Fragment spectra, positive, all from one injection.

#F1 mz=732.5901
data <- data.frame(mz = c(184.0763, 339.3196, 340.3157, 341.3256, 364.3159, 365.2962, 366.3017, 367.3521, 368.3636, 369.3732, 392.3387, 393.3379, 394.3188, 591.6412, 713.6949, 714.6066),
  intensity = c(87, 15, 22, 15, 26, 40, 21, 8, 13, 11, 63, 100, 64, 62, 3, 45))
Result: Probably PC O-33:1, C41H82NO7P, as [M+H]+. tR 60.3 min.

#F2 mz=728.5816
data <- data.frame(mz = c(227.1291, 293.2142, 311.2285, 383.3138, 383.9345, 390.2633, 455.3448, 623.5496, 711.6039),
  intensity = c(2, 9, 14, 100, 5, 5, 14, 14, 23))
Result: The ion is C45H78NO6+. This scan alone may not settle the call. tR 61.6 min.

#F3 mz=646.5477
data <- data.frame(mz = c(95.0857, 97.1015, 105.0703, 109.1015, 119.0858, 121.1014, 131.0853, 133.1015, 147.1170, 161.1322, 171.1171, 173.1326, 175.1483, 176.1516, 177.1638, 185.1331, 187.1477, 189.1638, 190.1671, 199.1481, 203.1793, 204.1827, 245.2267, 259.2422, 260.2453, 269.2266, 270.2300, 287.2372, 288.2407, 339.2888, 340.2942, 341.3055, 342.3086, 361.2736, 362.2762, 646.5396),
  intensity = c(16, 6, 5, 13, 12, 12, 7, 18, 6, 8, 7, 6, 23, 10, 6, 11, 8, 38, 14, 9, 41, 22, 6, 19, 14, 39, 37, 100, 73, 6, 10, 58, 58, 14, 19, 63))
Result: Ion formula probably C41H73O5+. tR 60.5 min.

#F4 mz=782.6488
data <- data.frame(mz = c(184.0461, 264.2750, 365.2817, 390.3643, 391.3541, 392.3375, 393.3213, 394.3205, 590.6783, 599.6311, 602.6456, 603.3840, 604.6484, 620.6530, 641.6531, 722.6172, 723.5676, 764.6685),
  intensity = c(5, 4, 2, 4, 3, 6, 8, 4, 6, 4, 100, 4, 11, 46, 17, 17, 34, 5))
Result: Ion formula probably C46H88NO8+. tR 59.3 min.

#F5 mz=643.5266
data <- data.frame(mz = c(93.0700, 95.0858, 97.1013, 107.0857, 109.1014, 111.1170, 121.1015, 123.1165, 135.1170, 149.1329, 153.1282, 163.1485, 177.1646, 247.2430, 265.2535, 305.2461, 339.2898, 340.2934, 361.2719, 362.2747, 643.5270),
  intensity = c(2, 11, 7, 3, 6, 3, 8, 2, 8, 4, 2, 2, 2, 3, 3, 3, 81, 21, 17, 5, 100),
  ion = c(NA, "C7H11+", "C7H13+", NA, "C8H13+", "C8H15+", "C9H13+", NA, "C10H15+", "C11H17+", NA, NA, NA, NA, NA, NA, "C21H39O3+", NA, "C21H38NaO3+", NA, "C39H72NaO5+ precursor"))
Result: Ion formula probably C39H72NaO5+. tR 60.5 min.

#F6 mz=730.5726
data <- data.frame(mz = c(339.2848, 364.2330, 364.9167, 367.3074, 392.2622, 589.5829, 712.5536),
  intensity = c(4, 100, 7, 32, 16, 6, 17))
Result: Ion formula probably C41H81NO7P+. This scan alone may not settle the call. tR 59.8 min.

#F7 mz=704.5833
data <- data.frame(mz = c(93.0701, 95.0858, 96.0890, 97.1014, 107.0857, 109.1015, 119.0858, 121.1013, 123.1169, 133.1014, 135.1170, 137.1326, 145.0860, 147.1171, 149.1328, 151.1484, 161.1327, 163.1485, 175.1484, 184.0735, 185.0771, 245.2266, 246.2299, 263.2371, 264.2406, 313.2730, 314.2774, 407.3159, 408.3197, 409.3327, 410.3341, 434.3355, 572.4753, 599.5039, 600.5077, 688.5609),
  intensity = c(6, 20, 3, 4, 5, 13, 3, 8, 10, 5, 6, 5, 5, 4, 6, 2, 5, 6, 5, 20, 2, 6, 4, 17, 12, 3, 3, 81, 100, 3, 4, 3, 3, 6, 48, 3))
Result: Fragments with one fitting formula: 163.1485 C12H19+, 149.1328 C11H17+, 137.1326 C10H17+, 135.1170 C10H15+, 123.1169 C9H15+, 121.1013 C9H13+, 109.1015 C8H13+, 95.0858 C7H11+, 93.0701 C7H9+. No formula scored well. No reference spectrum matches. tR 61.0 min.

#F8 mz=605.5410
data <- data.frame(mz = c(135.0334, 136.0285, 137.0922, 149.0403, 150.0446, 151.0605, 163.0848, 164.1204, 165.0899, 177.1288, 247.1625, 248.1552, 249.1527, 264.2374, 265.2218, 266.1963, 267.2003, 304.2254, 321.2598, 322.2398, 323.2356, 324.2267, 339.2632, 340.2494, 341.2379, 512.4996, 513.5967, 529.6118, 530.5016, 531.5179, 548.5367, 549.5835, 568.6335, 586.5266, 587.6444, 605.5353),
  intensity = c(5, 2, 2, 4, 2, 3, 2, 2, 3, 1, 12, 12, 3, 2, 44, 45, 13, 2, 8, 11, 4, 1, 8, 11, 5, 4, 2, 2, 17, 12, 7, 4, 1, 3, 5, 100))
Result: Ion formula probably C39H71O4+. What was isolated is the M+2 isotope of that ion. tR 60.5 min.

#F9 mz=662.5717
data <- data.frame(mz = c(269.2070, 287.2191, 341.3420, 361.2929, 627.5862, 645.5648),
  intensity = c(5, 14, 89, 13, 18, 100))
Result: The ion is C41H76NO5+. This scan alone may not settle the call. tR 60.8 min.

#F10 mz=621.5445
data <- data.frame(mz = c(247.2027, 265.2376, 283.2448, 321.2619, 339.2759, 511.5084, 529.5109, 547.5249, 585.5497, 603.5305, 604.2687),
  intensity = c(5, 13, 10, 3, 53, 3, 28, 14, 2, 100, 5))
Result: The ion is C39H73O5+. This scan alone may not settle the call. tR 60.6 min.

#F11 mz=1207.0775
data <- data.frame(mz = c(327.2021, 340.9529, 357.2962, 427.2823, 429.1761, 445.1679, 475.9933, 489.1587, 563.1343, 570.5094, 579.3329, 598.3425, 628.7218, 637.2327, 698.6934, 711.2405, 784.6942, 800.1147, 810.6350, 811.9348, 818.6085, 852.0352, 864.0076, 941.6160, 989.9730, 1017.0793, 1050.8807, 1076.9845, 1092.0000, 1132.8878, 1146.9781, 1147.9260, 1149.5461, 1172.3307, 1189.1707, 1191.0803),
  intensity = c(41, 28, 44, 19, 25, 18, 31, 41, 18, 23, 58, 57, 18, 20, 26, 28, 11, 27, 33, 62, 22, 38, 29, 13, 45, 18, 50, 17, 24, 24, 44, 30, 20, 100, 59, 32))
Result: The ion is C74H144NO10+. Another ion of the same compound would help confirm this. Some main peaks are unassigned, so the spectrum may be mixed. tR 60.2 min.

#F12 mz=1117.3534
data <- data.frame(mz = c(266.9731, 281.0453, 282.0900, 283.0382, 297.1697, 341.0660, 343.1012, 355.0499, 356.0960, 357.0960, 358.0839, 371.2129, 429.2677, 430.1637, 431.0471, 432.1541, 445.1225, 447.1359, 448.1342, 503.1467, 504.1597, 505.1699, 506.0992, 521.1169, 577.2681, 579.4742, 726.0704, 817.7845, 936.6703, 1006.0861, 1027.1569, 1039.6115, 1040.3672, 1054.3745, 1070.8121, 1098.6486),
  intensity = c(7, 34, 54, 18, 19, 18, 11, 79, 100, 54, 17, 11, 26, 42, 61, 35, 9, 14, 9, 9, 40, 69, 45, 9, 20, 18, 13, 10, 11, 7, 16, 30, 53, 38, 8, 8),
  ion = c(NA, "C16H9O5+", "C17H14O4+•", NA, "C16H25O5+", "C18H13O7+", "C15H19O9+", "C11H15O13+", NA, "C19H17O7+", "C22H14O5+•", NA, "C19H41O10+", "C23H26O8+•", "C16H15O14+", NA, "C33H17O2+", "C15H27O15+", NA, "C14H31O19+", "C32H24O6+•", "C25H29O11+", NA, NA, NA, NA, "C32H22O20+•", NA, NA, NA, NA, NA, NA, NA, NA, NA))
Result: Ion formula probably C56H61O24+. (p = 0.54). tR 61.5 min.

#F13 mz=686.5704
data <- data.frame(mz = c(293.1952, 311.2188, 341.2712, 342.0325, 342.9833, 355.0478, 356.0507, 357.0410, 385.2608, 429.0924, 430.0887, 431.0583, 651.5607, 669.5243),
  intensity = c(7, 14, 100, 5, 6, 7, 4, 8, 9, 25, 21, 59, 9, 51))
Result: The ion is C43H76NO5+. This scan alone may not settle the call. Some main peaks are unassigned, so the spectrum may be mixed. tR 59.8 min.

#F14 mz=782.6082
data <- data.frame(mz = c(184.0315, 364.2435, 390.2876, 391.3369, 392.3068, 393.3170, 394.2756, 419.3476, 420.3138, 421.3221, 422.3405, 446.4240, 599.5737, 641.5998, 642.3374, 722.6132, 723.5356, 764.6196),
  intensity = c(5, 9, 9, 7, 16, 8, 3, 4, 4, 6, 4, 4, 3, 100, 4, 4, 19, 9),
  ion = c(NA, NA, NA, "C29H43+", NA, "C28H41O+", NA, NA, NA, NA, NA, NA, NA, "C40H82O3P+", NA, NA, "C42H76O7P+", NA))
Result: Ion formula probably C45H85NO7P+. This scan alone may not settle the call. (p = 0.62). tR 61.4 min.

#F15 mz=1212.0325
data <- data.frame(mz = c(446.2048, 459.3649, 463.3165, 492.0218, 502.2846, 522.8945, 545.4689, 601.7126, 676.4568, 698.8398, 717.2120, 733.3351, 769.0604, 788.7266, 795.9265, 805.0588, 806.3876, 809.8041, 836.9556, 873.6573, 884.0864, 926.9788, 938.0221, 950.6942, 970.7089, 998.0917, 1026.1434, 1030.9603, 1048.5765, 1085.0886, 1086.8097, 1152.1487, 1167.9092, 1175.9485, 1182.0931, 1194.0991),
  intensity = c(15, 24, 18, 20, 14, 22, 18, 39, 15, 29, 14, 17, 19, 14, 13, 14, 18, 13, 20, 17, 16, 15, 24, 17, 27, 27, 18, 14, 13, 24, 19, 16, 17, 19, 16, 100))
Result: The ion is C74H140NaO10+. Another ion of the same compound would help confirm this. tR 60.1 min.

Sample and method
Organism or sample type: Mus musculus
MS platform: LTQ Orbitrap Velos Pro
Sample metadata: method: lipidomics LC-MS/MS positive mode, LTQ Orbitrap Velos Pro; material: lung; time: 1 days
Dataset: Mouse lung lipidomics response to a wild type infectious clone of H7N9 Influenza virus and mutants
